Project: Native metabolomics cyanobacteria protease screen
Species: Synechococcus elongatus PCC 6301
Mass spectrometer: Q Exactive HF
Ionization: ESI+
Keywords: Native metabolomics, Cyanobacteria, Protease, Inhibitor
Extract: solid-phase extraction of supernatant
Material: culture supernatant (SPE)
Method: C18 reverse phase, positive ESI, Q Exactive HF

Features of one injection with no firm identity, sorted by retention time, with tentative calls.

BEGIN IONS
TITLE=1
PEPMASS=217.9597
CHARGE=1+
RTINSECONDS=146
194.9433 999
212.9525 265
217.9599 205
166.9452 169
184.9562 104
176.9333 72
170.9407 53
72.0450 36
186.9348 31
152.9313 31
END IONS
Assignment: Reads as inorganic or metal-containing ion.

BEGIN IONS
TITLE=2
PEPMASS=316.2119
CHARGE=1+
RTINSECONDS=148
102.0918 999 C5H12NO+
123.1173 260 C9H15+
316.2124 164 C16H30NO5+ precursor
81.0705 115 C6H9+
86.0969 100 C5H12N+
62.0607 94 C2H8NO+
115.0395 67 C5H7O3+
84.0814 42 C5H10N+
224.2531 31
128.1079 25
END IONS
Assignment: Likely formula C16H29NO5 ([M+H]+, ion C16H30NO5+).
Candidates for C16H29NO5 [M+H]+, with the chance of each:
COC(=O)CCC(=O)OCCN1C(C)(C)CC(O)CC1(C)C, p=0.11
CC1(C)CC(OC(=O)CCCC(=O)O)CC(C)(C)N1CCO (in silico), p=0.03
COC(=O)CCC(=O)OC1CC(C)(C)N(CCO)C(C)(C)C1 (in silico), p=0.03
other, p=0.83

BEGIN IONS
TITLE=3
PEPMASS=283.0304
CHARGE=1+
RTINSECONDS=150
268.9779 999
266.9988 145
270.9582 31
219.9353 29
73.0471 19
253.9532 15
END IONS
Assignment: Reads as inorganic or metal-containing ion.

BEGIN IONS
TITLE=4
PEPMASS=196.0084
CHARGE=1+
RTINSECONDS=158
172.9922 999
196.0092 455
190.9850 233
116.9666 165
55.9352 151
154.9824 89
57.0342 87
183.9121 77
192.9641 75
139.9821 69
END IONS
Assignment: Reads as inorganic or metal-containing ion.

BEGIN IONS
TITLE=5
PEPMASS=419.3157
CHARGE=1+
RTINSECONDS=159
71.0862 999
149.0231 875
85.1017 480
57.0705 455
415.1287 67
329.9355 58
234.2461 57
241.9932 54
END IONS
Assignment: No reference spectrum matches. Formula: undetermined. Small ions: 85.1017 C6H13+, 57.0705 C4H9+.

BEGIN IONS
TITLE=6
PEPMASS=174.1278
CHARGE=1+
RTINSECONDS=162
174.1278 999 C12H16N+ precursor
132.0811 245 C9H10N+ (loss of C3H6)
89.9642 170
57.0706 152 C4H9+
117.9584 103
135.9695 95
118.0652 72 C8H8N+ (loss of C4H8)
159.1042 71 C11H13N+•
145.0884 50 C10H11N+•
144.0807 41 C10H10N+ (loss of C2H6)
END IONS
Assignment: [M+H]+ of C12H15N; best candidate, uncertain: 2,2,4-Trimethyl-1,2-dihydroquinoline, CC1=CC(C)(C)Nc2ccccc21.
Candidates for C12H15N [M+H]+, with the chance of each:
2,2,4-Trimethyl-1,2-dihydroquinoline, CC1=CC(C)(C)Nc2ccccc21, p=0.65
3-tert-butyl-1H-indole, CC(C)(C)c1c[nH]c2ccccc12, p=0.06
2-tert-butyl-3H-indole, CC(C)(C)C1=Nc2ccccc2C1, p=0.04
other, p=0.25

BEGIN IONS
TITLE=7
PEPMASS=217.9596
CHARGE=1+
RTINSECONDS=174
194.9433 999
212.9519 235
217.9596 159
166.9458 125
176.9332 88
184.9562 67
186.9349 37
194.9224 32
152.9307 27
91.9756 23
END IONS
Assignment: Reads as inorganic or metal-containing ion.

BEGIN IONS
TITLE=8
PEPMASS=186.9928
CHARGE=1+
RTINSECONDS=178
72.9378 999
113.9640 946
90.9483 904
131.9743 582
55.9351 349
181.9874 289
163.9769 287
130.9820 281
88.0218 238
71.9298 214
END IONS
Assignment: Reads as inorganic or metal-containing ion.

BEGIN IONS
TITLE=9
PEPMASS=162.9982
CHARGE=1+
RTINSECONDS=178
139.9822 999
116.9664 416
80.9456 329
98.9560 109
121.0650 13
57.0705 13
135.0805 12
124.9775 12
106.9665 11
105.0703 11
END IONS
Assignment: Reads as inorganic or metal-containing ion.

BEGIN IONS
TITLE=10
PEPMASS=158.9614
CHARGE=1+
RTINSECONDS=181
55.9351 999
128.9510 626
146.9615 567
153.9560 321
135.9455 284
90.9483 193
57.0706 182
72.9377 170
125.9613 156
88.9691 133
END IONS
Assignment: Reads as inorganic or metal-containing ion.

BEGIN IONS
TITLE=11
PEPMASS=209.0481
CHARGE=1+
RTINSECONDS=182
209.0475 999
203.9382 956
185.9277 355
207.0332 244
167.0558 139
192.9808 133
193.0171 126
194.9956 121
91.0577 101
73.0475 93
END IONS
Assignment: Reads as inorganic or metal-containing ion. A better scan would help confirm this.

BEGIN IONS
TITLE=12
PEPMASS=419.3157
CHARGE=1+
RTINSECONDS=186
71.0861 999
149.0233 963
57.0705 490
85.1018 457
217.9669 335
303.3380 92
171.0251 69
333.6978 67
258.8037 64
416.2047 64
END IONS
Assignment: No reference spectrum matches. Formula: undetermined. Small ions: 149.0233 C8H5O3+, 85.1018 C6H13+, 71.0861 C5H11+. Possible markers: 149.0233 (phthalate).

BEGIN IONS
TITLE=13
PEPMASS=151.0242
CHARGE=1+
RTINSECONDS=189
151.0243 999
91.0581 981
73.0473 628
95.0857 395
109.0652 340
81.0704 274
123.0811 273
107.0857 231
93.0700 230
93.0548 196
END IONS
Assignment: Ion formula probably C4H7O6+. Possibly formed in the source. Some main peaks are unassigned, so the spectrum may be mixed.

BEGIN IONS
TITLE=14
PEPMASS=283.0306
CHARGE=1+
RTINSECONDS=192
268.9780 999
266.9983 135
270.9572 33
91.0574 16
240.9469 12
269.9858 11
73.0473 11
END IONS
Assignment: Reads as inorganic or metal-containing ion.

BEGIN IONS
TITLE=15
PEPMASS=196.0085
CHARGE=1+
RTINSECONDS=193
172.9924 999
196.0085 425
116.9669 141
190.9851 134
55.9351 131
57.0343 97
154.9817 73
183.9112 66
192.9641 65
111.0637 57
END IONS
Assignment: Reads as inorganic or metal-containing ion.

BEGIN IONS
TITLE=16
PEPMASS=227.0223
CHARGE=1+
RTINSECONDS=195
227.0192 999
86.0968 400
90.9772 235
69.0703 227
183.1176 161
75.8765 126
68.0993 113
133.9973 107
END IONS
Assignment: Reads as inorganic or metal-containing ion. A better scan would help confirm this.

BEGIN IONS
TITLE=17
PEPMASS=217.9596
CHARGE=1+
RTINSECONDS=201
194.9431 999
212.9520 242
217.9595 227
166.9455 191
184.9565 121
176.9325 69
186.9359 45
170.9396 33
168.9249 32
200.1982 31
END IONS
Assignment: Reads as inorganic or metal-containing ion.

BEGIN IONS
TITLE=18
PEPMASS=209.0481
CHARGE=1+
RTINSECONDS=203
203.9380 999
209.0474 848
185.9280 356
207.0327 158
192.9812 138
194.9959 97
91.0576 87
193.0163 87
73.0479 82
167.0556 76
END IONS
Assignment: Reads as inorganic or metal-containing ion. A better scan would help confirm this.

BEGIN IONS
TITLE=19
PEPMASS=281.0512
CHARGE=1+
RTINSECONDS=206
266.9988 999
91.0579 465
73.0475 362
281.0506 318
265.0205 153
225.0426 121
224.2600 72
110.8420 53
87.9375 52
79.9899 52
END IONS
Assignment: Reads as siloxane background ion.

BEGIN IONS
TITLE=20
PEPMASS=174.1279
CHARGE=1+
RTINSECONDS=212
174.1278 999 C12H16N+ precursor
132.0810 258 C9H10N+ (loss of C3H6)
57.0706 115 C4H9+
89.9643 98
118.0653 71 C8H8N+ (loss of C4H8)
159.1042 69 C11H13N+•
135.9692 66
117.9591 62
145.0886 41 C10H11N+•
144.0811 37 C10H10N+ (loss of C2H6)
END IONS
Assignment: [M+H]+ of C12H15N; best candidate, uncertain: 2,2,4-Trimethyl-1,2-dihydroquinoline, CC1=CC(C)(C)Nc2ccccc21.
Candidates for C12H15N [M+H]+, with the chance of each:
2,2,4-Trimethyl-1,2-dihydroquinoline, CC1=CC(C)(C)Nc2ccccc21, p=0.63
3-tert-butyl-1H-indole, CC(C)(C)c1c[nH]c2ccccc12, p=0.06
2-tert-butyl-3H-indole, CC(C)(C)C1=Nc2ccccc2C1, p=0.04
other, p=0.27

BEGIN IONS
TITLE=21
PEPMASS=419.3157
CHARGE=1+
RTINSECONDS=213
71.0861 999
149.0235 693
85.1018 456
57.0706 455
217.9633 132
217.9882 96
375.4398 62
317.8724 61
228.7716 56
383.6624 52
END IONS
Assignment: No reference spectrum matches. Ranked ion formulas (unconfirmed): C26H43O4+ 0.88. The first would be C26H42O4 as [M+H]+. If C26H43O4+: assigned ions: 149.0235 C8H5O3+, 85.1018 C6H13+, 71.0861 C5H11+, 57.0706 C4H9+.

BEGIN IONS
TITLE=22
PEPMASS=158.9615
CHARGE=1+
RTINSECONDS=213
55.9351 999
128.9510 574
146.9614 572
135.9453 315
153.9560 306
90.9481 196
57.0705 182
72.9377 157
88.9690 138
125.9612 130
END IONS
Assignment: Reads as inorganic or metal-containing ion.

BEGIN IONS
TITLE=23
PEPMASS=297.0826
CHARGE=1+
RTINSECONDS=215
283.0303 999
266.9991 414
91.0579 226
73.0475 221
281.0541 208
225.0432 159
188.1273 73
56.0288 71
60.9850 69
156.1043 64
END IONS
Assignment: Reads as iron adduct ion (FeC10H25O4S+).

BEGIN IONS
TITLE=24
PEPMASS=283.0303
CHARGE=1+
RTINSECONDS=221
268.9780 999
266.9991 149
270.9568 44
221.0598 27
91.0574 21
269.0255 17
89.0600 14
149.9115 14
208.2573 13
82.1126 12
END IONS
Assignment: Reads as inorganic or metal-containing ion.

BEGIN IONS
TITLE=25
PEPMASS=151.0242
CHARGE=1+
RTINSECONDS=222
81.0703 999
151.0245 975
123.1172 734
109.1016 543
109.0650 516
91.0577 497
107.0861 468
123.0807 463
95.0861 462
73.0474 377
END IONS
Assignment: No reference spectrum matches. Formula: undetermined.

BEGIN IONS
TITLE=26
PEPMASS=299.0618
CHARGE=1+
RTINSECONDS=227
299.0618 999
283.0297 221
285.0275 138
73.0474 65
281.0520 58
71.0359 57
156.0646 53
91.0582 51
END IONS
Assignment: Reads as metal adduct ion.

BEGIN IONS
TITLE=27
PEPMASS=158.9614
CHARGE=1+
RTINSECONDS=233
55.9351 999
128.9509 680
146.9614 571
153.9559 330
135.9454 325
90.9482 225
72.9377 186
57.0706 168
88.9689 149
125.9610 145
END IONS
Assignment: Reads as inorganic or metal-containing ion.

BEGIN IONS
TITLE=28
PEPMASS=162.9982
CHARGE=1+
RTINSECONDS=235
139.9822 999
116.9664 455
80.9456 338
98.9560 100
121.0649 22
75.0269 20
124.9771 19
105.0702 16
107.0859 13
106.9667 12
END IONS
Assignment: Reads as inorganic or metal-containing ion.

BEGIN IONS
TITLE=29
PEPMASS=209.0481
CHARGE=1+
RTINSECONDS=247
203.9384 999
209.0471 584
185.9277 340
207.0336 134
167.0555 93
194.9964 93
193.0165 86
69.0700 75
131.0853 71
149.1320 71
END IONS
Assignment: Reads as inorganic or metal-containing ion. A better scan would help confirm this.

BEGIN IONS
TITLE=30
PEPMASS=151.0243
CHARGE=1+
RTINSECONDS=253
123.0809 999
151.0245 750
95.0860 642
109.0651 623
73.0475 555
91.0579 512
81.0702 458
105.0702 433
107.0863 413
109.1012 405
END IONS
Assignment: Ion formula probably C4H7O6+. Possibly formed in the source. Some main peaks are unassigned, so the spectrum may be mixed.

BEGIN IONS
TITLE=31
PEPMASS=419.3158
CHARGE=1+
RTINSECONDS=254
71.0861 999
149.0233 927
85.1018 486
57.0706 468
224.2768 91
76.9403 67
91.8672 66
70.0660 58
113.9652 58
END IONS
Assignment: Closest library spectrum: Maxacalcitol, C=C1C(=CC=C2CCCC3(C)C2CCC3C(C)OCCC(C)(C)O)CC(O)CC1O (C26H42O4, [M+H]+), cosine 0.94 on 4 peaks; too weak to name it. Ranked ion formulas (unconfirmed): C26H43O4+ 0.83. The first would be C26H42O4 as [M+H]+. If C26H43O4+: fragment formulas: 149.0233 C8H5O3+, 85.1018 C6H13+, 71.0861 C5H11+, 57.0706 C4H9+.

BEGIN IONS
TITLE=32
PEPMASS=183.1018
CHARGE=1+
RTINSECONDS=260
183.1020 999 C10H15O3+ precursor
121.1013 343 C9H13+ (loss of CH2O3)
119.0858 206 C9H11+ (loss of CH2O2 + H2O)
165.0905 193 C10H13O2+ (loss of H2O)
109.1015 153 C8H13+ (loss of C2H2O3)
137.0961 128 C9H13O+ (loss of CH2O2)
147.0808 107 C10H11O+ (loss of 2 H2O)
113.9639 103
95.0860 102 C7H11+ (loss of C3H4O3)
93.0704 100 C7H9+ (loss of C3H6O3)
END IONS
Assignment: Likely formula C10H14O3 ([M+H]+, ion C10H15O3+).

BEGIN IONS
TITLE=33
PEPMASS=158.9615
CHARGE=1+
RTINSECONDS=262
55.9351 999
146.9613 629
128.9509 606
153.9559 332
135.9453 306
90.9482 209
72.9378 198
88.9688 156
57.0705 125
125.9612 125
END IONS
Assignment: Reads as inorganic or metal-containing ion.

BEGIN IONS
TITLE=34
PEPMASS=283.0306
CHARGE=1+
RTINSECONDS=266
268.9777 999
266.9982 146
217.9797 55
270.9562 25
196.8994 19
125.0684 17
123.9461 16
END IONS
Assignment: Reads as inorganic or metal-containing ion.
